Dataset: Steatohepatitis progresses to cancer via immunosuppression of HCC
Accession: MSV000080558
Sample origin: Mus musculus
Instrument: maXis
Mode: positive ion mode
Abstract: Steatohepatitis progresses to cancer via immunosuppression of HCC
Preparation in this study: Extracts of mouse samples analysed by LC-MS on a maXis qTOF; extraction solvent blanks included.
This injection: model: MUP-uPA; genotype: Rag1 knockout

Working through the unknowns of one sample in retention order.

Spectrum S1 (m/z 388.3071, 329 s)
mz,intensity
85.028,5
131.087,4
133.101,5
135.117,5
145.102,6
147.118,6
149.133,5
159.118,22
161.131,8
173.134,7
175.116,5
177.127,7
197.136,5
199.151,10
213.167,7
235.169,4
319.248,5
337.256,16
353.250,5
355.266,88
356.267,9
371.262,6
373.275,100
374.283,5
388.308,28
Best ion formula, uncertain: C21H42NO5+. This scan alone may not settle the call. Much of the strong signal is not assigned to this ion.

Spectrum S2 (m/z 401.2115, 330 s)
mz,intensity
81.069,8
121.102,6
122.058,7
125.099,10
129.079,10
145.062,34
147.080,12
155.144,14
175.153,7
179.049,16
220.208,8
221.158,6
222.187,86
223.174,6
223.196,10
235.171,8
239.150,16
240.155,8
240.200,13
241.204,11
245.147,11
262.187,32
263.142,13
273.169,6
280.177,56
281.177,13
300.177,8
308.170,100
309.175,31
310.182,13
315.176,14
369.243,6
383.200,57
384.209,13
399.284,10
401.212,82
Likely formula C19H32N2O5S ([M+H]+, ion C19H33N2O5S+). Estimated probability 0.77.
Peak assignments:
  m/z 81.069 C6H9+
  m/z 121.102 C9H13+
  m/z 125.099 C8H13O+
  m/z 145.062 C5H9N2O3+
  m/z 147.080 C10H11O+
  m/z 155.144 C10H19O+
  m/z 175.153 C10H23S+
  m/z 220.208 C15H26N+
  m/z 221.158 C11H25O2S+
  m/z 222.187 C14H24NO+
  m/z 235.171 C15H23O2+
  m/z 239.150 C14H23OS+
  m/z 240.200 C14H26NO2+
  m/z 262.187 C13H28NO2S+
  m/z 280.177 C16H26NOS+
  m/z 308.170 C17H26NO2S+
  m/z 369.243 C19H33N2O5+
  m/z 383.200 C19H31N2O4S+
  m/z 401.212 C19H33N2O5S+ (precursor)

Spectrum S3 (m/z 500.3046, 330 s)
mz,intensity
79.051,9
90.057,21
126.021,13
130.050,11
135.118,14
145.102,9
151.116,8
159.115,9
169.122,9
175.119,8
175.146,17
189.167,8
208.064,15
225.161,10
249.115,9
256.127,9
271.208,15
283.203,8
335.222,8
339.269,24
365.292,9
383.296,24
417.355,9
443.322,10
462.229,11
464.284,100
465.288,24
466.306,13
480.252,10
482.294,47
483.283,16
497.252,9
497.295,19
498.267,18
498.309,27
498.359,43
[M+H]+ of C26H45NO6S; a weak lead is Taurodeoxycholic acid, CC(CCC(=O)NCCS(=O)(=O)O)C1CCC2C3CCC4CC(O)CCC4(C)C3CC(O)C12C or something close to it. Class: Steroids and steroid derivatives. Estimated probability 0.58.
Peak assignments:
  m/z 90.057 C3H8NO2+
  m/z 126.021 C2H8NO3S+
  m/z 130.050 C5H8NO3+
  m/z 135.118 C10H15+
  m/z 145.102 C11H13+
  m/z 169.122 C10H17O2+
  m/z 208.064 C7H14NO4S+
  m/z 335.222 C20H31O4+
  m/z 339.269 C24H35O+
  m/z 383.296 C23H43O2S+
  m/z 464.284 C26H42NO4S+
  m/z 482.294 C26H44NO5S+
  m/z 483.283 C26H43O6S+

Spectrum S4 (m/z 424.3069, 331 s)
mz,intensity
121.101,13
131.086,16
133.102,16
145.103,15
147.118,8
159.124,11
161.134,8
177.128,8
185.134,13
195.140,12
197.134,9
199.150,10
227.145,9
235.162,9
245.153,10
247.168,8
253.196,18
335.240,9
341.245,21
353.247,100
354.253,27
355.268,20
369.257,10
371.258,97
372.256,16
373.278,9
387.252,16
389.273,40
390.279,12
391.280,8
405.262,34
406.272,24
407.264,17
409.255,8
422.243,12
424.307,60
Likely formula C24H38O5 ([M+NH4]+, ion C24H42NO5+). Class: Steroids and steroid derivatives. Estimated probability 0.70.
Peak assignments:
  m/z 121.101 C9H13+
  m/z 131.086 C10H11+
  m/z 133.102 C10H13+
  m/z 145.103 C11H13+
  m/z 147.118 C11H15+
  m/z 161.134 C12H17+
  m/z 177.128 C12H17O+
  m/z 185.134 C14H17+
  m/z 195.140 C12H19O2+
  m/z 197.134 C15H17+
  m/z 199.150 C15H19+
  m/z 227.145 C16H19O+
  m/z 247.168 C16H23O2+
  m/z 335.240 C24H31O+
  m/z 353.247 C24H33O2+
  m/z 371.258 C24H35O3+
  m/z 372.256 C23H34NO3+
  m/z 389.273 C24H37O4+
  m/z 424.307 C24H42NO5+ (precursor)
Ranked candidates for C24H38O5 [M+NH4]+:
  3-alpha-7-beta-12-keto, CC(CCC(=O)O)C1CCC2C3C(O)CC4CC(O)CCC4(C)C3CC(=O)C12C (0.14)
  7-Ketodeoxycholic acid, CC(CCC(=O)O)C1CCC2C3C(=O)CC4CC(O)CCC4(C)C3CC(O)C12C (0.11)
  3beta,7alpha,12alpha-Trihydroxychol-5-en-24-oic Acid, CC(CCC(=O)O)C1CCC2C3C(O)C=C4CC(O)CCC4(C)C3CC(O)C12C (0.06)
  something else (0.69)

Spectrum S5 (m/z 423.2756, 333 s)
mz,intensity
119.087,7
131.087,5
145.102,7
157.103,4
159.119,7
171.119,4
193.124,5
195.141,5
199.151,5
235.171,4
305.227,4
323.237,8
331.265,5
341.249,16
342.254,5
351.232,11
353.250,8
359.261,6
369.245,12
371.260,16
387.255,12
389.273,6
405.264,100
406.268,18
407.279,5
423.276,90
Likely formula C24H38O6 ([M+H]+, ion C24H39O6+). Estimated probability 0.89.
Peak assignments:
  m/z 119.087 C9H11+
  m/z 131.087 C10H11+
  m/z 145.102 C11H13+
  m/z 157.103 C12H13+
  m/z 159.119 C12H15+
  m/z 171.119 C13H15+
  m/z 193.124 C12H17O2+
  m/z 195.141 C12H19O2+
  m/z 199.151 C15H19+
  m/z 235.171 C15H23O2+
  m/z 305.227 C23H29+
  m/z 323.237 C23H31O+
  m/z 331.265 C22H35O2+
  m/z 341.249 C23H33O2+
  m/z 351.232 C24H31O2+
  m/z 359.261 C23H35O3+
  m/z 369.245 C24H33O3+
  m/z 387.255 C24H35O4+
  m/z 405.264 C24H37O5+
  m/z 423.276 C24H39O6+ (precursor)

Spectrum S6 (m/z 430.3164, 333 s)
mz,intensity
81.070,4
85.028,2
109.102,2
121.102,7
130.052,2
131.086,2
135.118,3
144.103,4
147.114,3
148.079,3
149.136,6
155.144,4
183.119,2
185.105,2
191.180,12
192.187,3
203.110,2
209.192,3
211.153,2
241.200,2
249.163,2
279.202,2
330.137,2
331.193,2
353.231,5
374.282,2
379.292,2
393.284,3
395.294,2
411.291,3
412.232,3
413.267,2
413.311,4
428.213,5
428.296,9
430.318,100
Ion formula C23H44NO6+; adduct and structure open. This scan alone may not settle the call.

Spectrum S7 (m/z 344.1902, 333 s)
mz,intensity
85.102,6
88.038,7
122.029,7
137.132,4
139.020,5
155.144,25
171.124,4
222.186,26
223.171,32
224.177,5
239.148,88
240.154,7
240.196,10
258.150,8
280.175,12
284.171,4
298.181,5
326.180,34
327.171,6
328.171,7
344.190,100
Likely formula C17H29NO4S ([M+H]+, ion C17H30NO4S+). Estimated probability 0.80.
Peak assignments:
  m/z 85.102 C6H13+
  m/z 88.038 C3H6NO2+
  m/z 122.029 C3H8NO2S+
  m/z 137.132 C10H17+
  m/z 155.144 C10H19O+
  m/z 222.186 C14H24NO+
  m/z 223.171 C14H23O2+
  m/z 239.148 C14H23OS+
  m/z 240.196 C14H26NO2+
  m/z 258.150 C16H20NO2+
  m/z 280.175 C16H26NOS+
  m/z 284.171 C15H26NO2S+
  m/z 326.180 C17H28NO3S+
  m/z 344.190 C17H30NO4S+ (precursor)

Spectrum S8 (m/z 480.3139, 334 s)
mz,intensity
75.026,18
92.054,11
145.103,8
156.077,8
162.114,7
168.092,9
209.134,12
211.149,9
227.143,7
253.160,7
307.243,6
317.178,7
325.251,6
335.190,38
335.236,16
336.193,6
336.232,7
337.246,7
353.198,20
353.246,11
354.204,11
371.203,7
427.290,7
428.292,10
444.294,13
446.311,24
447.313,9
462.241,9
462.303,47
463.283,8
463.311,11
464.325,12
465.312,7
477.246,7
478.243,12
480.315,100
Best ion formula, uncertain: C27H46NO4S+. This scan alone may not settle the call. Estimated probability 0.80.
Peak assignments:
  m/z 75.026 C3H7S+
  m/z 92.054 C3H10NS+
  m/z 162.114 C7H16NO3+
  m/z 209.134 C16H17+
  m/z 211.149 C16H19+
  m/z 227.143 C16H19O+
  m/z 253.160 C18H21O+
  m/z 325.251 C23H33O+
  m/z 335.236 C24H31O+
  m/z 353.246 C24H33O2+
  m/z 427.290 C24H43O4S+
  m/z 444.294 C27H42NO2S+
  m/z 462.303 C27H44NO3S+
  m/z 480.315 C27H46NO4S+ (precursor)
Ranked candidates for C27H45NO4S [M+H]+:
  CSCCNC(=O)CCC(C)C1CCC2C3C(=O)CC4CC(O)CCC4(C)C3CC(O)C12C (0.11)
  something else (0.89)

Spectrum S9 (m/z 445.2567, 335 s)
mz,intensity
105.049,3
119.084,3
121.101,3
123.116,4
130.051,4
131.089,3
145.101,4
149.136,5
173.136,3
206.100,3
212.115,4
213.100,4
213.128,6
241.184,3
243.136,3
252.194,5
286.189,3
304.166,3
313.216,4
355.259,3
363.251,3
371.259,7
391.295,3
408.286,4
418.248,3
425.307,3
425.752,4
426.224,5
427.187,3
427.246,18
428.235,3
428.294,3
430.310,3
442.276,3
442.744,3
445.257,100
Best ion formula, uncertain: C24H38NaO6+. This scan alone may not settle the call.

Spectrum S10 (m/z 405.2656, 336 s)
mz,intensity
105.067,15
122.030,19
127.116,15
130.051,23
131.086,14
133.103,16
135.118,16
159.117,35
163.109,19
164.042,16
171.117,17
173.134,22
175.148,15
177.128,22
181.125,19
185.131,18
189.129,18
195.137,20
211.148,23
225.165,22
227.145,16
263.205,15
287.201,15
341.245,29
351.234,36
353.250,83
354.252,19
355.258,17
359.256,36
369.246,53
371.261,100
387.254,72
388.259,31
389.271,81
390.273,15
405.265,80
Ion formula C24H37O5+; adduct and structure open. Class: Steroids and steroid derivatives. This scan alone may not settle the call. Estimated probability 0.93.
Peak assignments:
  m/z 131.086 C10H11+
  m/z 133.103 C10H13+
  m/z 135.118 C10H15+
  m/z 159.117 C12H15+
  m/z 171.117 C13H15+
  m/z 173.134 C13H17+
  m/z 175.148 C13H19+
  m/z 177.128 C12H17O+
  m/z 181.125 C11H17O2+
  m/z 189.129 C13H17O+
  m/z 195.137 C12H19O2+
  m/z 211.148 C16H19+
  m/z 225.165 C17H21+
  m/z 227.145 C16H19O+
  m/z 263.205 C17H27O2+
  m/z 287.201 C19H27O2+
  m/z 351.234 C24H31O2+
  m/z 359.256 C23H35O3+
  m/z 369.246 C24H33O3+
  m/z 387.254 C24H35O4+
  m/z 405.265 C24H37O5+ (precursor)
Ranked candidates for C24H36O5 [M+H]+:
  6,7-diketolithocholic acid, CC(CCC(=O)O)C1CCC2C3C(=O)C(=O)C4CC(O)CCC4(C)C3CCC12C (0.05)
  3alpha-Hydroxy-1,7-dioxo-5beta-cholan-24-oic Acid, CC(CCC(=O)O)C1CCC2C3C(=O)CC4CC(O)CC(=O)C4(C)C3CCC12C (0.03)
  2beta,3beta-Dihydroxy-6-oxo-5alpha-chol-7-en-24-oic acid, CC(CCC(=O)O)C1CCC2C3=CC(=O)C4CC(O)C(O)CC4(C)C3CCC21C (0.03)
  something else (0.89)

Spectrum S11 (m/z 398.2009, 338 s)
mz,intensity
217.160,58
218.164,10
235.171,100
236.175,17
Best ion formula, uncertain: C20H32NO5S+. Estimated probability 0.67.
Peak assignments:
  m/z 217.160 C15H21O+
  m/z 235.171 C15H23O2+

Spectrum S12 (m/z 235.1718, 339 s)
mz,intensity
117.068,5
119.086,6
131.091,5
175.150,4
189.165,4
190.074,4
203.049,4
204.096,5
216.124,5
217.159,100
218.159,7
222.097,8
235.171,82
Likely formula C15H22O2 ([M+H]+, ion C15H23O2+). Estimated probability 0.86.
Peak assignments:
  m/z 119.086 C9H11+
  m/z 175.150 C13H19+
  m/z 189.165 C14H21+
  m/z 217.159 C15H21O+
  m/z 235.171 C15H23O2+ (precursor)

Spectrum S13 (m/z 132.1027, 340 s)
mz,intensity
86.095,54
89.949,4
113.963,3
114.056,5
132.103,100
Ion formula C6H14NO2+; adduct and structure open. This scan alone may not settle the call.

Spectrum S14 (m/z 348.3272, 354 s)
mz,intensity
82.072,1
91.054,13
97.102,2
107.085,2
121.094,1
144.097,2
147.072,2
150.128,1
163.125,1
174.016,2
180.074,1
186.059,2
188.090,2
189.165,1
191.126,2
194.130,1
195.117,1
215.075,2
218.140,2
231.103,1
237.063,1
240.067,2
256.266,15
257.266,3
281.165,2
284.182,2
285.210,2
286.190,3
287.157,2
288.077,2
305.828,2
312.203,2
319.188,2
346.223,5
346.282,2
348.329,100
Best ion formula, uncertain: C23H42NO+.

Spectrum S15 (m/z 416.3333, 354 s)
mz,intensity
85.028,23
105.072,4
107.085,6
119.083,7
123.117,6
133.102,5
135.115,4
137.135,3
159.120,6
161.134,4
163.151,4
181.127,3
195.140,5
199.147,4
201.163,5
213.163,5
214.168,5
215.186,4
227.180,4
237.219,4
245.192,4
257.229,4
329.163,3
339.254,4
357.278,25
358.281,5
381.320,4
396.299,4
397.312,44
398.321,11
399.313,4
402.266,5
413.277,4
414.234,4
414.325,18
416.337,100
Best ion formula, uncertain: C23H46NO5+. This scan alone may not settle the call.

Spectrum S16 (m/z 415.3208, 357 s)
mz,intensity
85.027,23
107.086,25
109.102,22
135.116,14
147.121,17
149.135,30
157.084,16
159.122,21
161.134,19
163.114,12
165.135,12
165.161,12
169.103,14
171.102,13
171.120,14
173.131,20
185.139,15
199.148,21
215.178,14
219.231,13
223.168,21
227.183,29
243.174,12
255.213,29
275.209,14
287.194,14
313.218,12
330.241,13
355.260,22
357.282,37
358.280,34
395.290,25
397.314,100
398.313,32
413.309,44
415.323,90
Ion formula C27H43O3+; adduct and structure open.
